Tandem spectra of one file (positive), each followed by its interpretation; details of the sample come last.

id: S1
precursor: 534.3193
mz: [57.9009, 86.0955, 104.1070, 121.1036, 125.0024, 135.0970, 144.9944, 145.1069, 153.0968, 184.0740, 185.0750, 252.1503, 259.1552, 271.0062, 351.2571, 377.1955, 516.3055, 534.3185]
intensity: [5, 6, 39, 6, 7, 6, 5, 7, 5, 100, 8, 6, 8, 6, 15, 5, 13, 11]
annotation: [null, "C5H12N+", "C5H14NO+", null, null, null, null, null, null, "C5H15NO4P+", null, null, "C13H23O5+", null, null, null, "C26H47NO7P+", "C26H49NO8P+ precursor"]
Call: Probably PC 18:2, C26H48NO8P, as [M+H]+. Estimated probability 0.76. Retention time: 5.6 min.

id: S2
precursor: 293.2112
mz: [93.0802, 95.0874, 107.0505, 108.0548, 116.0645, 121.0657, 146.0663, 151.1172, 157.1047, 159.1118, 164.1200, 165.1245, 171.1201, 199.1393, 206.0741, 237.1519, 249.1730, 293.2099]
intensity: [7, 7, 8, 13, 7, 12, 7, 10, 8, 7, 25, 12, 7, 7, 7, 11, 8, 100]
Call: The ion is C18H29O3+. A better scan would help confirm this. Retention time: 6.5 min.

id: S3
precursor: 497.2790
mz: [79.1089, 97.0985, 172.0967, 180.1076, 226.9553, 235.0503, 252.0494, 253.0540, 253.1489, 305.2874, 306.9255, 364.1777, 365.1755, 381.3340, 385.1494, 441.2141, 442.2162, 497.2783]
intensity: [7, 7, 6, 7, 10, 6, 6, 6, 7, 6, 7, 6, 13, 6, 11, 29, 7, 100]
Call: The ion is C28H43NaO4P+. Another ion of the same compound would help confirm this. Retention time: 8.3 min.

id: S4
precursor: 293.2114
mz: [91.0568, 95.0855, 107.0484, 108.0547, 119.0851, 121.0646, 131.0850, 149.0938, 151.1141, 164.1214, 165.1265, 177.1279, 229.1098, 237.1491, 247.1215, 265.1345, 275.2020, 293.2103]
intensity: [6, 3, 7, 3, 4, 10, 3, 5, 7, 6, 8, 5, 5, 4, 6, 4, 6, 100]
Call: Best ion formula, uncertain: C18H29O3+. Retention time: 6.3 min.

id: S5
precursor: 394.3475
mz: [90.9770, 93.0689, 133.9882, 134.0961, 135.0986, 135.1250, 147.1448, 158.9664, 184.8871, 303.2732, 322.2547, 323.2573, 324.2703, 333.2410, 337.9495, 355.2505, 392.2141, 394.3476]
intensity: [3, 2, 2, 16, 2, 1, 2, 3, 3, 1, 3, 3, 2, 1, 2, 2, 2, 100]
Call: [M+H]+ of C28H43N; a weak lead is DODPA, CC(C)(C)CC(C)(C)c1ccc(Nc2ccc(C(C)(C)CC(C)(C)C)cc2)cc1 or something close to it. Retention time: 10.1 min.

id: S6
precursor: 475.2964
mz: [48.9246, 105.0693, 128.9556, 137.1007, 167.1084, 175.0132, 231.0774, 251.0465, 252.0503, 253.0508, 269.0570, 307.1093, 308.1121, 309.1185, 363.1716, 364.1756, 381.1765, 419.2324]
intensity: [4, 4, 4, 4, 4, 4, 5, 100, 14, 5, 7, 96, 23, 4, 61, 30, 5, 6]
annotation: [null, null, null, null, null, null, "C10H16O4P+", "C12H12O4P+", null, null, null, "C16H20O4P+", null, null, "C20H28O4P+", null, null, "C24H36O4P+"]
Call: [M+H]+ of C28H43O4P; best candidate, uncertain: bis(2,4-ditert-butylphenyl) hydrogen phosphate, CC(C)(C)c1ccc(OP(=O)(O)Oc2ccc(C(C)(C)C)cc2C(C)(C)C)c(C(C)(C)C)c1. Likely class: Organic phosphoric acids and derivatives. Estimated probability 0.52. Retention time: 8.3 min.
Ranked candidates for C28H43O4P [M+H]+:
bis(2,4-ditert-butylphenyl) hydrogen phosphate, CC(C)(C)c1ccc(OP(=O)(O)Oc2ccc(C(C)(C)C)cc2C(C)(C)C)c(C(C)(C)C)c1: 52%
other: 48%

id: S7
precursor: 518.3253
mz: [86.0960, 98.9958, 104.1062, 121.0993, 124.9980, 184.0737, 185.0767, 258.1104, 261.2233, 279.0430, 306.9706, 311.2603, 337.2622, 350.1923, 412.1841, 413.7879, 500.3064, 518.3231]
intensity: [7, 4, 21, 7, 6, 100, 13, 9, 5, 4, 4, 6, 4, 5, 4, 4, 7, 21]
annotation: ["C5H12N+", null, "C5H14NO+", null, null, "C5H15NO4P+", null, null, "C18H29O+", null, null, "C19H35O3+", null, null, null, null, null, "C26H49NO7P+ precursor"]
Call: A weak lead: LPC 18:3, C26H48NO7P, [M+H]+. Estimated probability 0.58. Retention time: 6.1 min.

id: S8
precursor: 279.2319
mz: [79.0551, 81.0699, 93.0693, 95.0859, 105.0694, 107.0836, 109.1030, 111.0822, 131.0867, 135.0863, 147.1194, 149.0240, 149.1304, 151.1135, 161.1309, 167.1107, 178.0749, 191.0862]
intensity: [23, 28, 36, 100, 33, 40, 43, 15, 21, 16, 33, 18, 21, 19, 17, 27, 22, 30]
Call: The ion is C18H31O2+. Much of the strong signal is not assigned to this ion. Retention time: 6.9 min.

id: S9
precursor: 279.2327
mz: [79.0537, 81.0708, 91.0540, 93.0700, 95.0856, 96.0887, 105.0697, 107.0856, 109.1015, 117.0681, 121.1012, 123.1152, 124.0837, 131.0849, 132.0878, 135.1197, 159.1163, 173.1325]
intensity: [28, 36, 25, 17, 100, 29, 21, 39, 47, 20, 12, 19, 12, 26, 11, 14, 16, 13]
annotation: ["C6H7+", "C6H9+", "C7H7+", "C7H9+", "C7H11+", null, "C8H9+", "C8H11+", "C8H13+", null, "C9H13+", null, null, "C10H11+", null, null, null, null]
Call: Probably FA 18:3, C18H30O2, as [M+H]+. Estimated probability 0.76. Retention time: 6.7 min.

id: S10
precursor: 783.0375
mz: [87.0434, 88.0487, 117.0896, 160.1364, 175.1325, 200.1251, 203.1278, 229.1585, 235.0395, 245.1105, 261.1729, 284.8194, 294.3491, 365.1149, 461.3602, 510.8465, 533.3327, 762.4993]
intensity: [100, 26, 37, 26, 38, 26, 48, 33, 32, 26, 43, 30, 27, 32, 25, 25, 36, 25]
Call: Fragments with one fitting formula: 87.0434 C4H7O2+. Retention time: 9.9 min.

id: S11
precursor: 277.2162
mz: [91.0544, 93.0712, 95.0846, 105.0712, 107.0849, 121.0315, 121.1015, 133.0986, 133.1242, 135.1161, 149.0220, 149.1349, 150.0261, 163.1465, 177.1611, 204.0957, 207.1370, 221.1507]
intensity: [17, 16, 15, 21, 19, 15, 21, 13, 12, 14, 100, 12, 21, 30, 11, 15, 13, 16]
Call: Best ion formula, uncertain: C18H29O2+. Much of the strong signal is not assigned to this ion. Retention time: 7.5 min.

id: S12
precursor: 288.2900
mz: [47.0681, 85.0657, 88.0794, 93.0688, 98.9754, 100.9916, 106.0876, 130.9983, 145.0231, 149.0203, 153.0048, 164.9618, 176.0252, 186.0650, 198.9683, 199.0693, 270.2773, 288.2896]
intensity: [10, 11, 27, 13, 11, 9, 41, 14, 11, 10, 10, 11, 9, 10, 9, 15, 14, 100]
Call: Best ion formula, uncertain: C17H38NO2+. Retention time: 5.5 min.

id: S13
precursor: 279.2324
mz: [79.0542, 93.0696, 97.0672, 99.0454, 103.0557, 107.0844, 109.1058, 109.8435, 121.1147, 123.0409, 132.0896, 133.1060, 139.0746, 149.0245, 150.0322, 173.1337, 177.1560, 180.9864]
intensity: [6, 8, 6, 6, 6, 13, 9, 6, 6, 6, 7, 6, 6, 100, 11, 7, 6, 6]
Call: Best ion formula, uncertain: C18H31O2+. A better scan would help confirm this. Much of the strong signal is not assigned to this ion. Retention time: 7.3 min.

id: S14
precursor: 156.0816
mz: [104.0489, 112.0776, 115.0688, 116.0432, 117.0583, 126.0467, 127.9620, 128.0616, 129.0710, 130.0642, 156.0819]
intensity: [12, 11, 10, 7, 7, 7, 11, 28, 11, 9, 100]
annotation: ["C7H6N+", null, null, null, null, null, null, null, "C10H9+", null, "C11H10N+ precursor"]
Call: C11H10N+; most likely C11H9N as [M+H]+. No structure assigned. Estimated probability 0.78. Retention time: 11.1 min.
Ranked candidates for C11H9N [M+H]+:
4-phenylpyridine, c1ccc(-c2ccncc2)cc1: 46%
1H-pyrrolo[1,2-a]indole, C1=Cc2cc3ccccc3n2C1: 3%
2-(5-methylidenecyclopenta-1,3-dien-1-yl)pyridine, C=C1C=CC=C1c1ccccn1: 3%
other: 48%

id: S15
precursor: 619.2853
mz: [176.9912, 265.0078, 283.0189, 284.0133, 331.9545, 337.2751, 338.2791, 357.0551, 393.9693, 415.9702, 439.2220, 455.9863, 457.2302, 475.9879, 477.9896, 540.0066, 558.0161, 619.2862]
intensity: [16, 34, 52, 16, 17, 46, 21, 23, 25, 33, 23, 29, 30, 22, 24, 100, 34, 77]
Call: The ion is C27H49NaO12P+. Retention time: 6.2 min.

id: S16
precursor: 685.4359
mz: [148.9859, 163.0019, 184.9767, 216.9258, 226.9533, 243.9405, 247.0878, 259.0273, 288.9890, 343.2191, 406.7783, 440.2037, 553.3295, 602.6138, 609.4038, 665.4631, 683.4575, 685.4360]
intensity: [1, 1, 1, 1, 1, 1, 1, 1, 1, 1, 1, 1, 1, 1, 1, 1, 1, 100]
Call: The ion is C42H63NaO4P+. Another ion of the same compound would help confirm this. Retention time: 11.5 min.

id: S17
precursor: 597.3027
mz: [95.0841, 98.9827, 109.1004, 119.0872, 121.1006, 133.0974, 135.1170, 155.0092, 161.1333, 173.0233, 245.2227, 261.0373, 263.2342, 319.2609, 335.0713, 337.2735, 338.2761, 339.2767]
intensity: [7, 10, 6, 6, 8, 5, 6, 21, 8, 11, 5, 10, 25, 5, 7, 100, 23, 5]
annotation: ["C7H11+", null, "C8H13+", "C9H11+", "C9H13+", null, "C10H15+", "C3H8O5P+", "C12H17+", null, null, null, null, "C21H35O2+", "C9H20O11P+", "C21H37O3+", null, null]
Call: A weak lead: LPI 18:2, C27H49O12P, [M+H]+. Estimated probability 0.65. Retention time: 6.2 min.

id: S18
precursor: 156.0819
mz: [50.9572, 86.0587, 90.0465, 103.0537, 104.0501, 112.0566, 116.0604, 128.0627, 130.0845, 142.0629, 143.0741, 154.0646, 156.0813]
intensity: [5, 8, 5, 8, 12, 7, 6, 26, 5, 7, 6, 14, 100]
annotation: [null, null, null, "C8H7+", "C7H6N+", null, null, null, null, null, null, null, "C11H10N+ precursor"]
Call: C11H10N+; most likely C11H9N as [M+H]+. No structure assigned. Estimated probability 0.70. Retention time: 11.1 min.
Ranked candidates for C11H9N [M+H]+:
4-phenylpyridine, c1ccc(-c2ccncc2)cc1: 32%
1-benzazocine, C1=CC=c2ccccc2=NC=C1: 4%
other: 64%

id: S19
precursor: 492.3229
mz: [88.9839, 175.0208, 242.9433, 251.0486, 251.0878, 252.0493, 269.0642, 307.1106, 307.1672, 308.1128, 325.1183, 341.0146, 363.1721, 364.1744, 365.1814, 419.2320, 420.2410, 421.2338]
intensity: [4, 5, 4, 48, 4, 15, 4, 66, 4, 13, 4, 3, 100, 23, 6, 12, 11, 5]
annotation: [null, null, null, null, null, null, null, "C16H20O4P+", null, null, null, null, "C20H28O4P+", null, null, "C24H36O4P+", null, null]
Call: [M+NH4]+ of C28H43O4P; best candidate, uncertain: bis(2,4-ditert-butylphenyl) hydrogen phosphate, CC(C)(C)c1ccc(OP(=O)(O)Oc2ccc(C(C)(C)C)cc2C(C)(C)C)c(C(C)(C)C)c1. Likely class: Organic phosphoric acids and derivatives. Estimated probability 0.60. Retention time: 8.3 min.
Ranked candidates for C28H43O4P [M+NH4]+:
bis(2,4-ditert-butylphenyl) hydrogen phosphate, CC(C)(C)c1ccc(OP(=O)(O)Oc2ccc(C(C)(C)C)cc2C(C)(C)C)c(C(C)(C)C)c1: 60%
bis(2,6-ditert-butylphenyl) hydrogen phosphate, CC(C)(C)c1cccc(C(C)(C)C)c1OP(=O)(O)Oc1c(C(C)(C)C)cccc1C(C)(C)C: 4%
bis(3,5-ditert-butylphenyl) hydrogen phosphate, CC(C)(C)c1cc(OP(=O)(O)Oc2cc(C(C)(C)C)cc(C(C)(C)C)c2)cc(C(C)(C)C)c1: 3%
other: 33%

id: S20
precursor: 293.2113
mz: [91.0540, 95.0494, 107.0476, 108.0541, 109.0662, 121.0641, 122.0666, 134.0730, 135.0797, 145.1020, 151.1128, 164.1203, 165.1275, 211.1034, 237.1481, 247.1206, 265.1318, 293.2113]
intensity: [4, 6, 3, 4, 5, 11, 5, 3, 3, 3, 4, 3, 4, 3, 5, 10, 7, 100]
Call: Best ion formula, uncertain: C18H29O3+. Retention time: 6.3 min.

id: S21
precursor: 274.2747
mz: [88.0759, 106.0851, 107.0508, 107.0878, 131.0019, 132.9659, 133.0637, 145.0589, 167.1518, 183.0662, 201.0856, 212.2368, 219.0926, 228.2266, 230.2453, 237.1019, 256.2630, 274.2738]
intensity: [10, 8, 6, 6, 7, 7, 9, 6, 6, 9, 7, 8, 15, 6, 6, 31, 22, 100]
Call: Best ion formula, uncertain: C16H36NO2+. Retention time: 5.3 min.

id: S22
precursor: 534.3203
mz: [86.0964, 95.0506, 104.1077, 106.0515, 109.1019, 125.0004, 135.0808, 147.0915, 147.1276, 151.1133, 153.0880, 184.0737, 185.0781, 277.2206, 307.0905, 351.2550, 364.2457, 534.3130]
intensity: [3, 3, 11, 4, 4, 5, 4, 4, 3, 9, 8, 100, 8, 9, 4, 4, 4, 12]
annotation: [null, null, "C5H14NO+", "C3H8NO3+", null, "C2H6O4P+", null, null, null, "C10H15O+", null, "C5H15NO4P+", null, null, null, null, null, null]
Call: A weak lead: PC 18:2, C26H48NO8P, [M+H]+. Estimated probability 0.51. Retention time: 5.4 min.

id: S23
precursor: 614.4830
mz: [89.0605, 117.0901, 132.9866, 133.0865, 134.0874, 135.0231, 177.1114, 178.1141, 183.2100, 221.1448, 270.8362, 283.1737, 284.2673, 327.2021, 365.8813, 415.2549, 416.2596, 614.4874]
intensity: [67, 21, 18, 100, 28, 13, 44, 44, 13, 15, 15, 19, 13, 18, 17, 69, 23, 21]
annotation: ["C4H9O2+", "C6H13O2+", null, "C6H13O3+", null, null, "C8H17O4+", null, "C13H27+", null, null, "C12H27O7+", null, "C14H31O8+", null, "C18H39O10+", null, null]
Call: Best ion formula, uncertain: C31H68NO10+. Estimated probability 0.58. Retention time: 7.6 min.
Ranked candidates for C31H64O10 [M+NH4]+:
CCCCCCCCCCCCCOCCOCCOCCOCCOCCOCCOCCOCCOCCO: 32%
other: 68%

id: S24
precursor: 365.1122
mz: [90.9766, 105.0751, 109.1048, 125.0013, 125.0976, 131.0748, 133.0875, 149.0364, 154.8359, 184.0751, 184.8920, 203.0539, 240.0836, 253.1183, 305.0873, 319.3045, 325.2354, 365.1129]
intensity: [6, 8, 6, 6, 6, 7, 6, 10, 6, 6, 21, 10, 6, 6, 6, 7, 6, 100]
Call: Fragments with one fitting formula: 125.0976 C8H13O+. Retention time: 9.6 min.

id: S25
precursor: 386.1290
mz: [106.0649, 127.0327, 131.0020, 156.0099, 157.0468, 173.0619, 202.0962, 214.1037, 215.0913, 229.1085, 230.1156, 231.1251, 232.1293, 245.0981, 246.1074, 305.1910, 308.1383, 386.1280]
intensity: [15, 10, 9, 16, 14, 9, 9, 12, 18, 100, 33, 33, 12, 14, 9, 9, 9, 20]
annotation: ["C7H8N+", "C5H7N2S+", null, null, null, null, "C11H12N3O+", null, null, "C12H13N4O+", null, "C12H15N4O+", null, null, "C13H16N3S+", null, "C18H18N3O2+", "C18H20N5O3S+ precursor"]
Call: C18H20N5O3S+; most likely C18H19N5O3S as [M+H]+. No structure assigned. Estimated probability 0.70. Retention time: 5.6 min.

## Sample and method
Source: Homo sapiens
Instrument: maXis
Method: RPLC positive mode, maXis impact HD
Material: breast milk
Project: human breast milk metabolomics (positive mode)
Keywords: breast milk, prenatal, drugs
MassIVE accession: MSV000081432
